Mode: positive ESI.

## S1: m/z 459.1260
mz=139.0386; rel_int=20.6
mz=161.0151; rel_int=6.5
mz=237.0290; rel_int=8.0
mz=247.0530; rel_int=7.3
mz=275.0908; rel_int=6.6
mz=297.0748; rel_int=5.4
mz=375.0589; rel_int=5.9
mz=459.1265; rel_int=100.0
Ion formula probably C21H24NaO10+. Elutes at 186 s.
Peaks:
  m/z 139.0386 C7H7O3+
  m/z 275.0908 C15H15O5+
  m/z 297.0748 C17H13O5+
  m/z 459.1265 precursor

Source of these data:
Source given for the study: food metagenome
Acquired on: maXis
Setting: food
Food type: Radish_raw
Extract: ethanol
Material: radish root
Method: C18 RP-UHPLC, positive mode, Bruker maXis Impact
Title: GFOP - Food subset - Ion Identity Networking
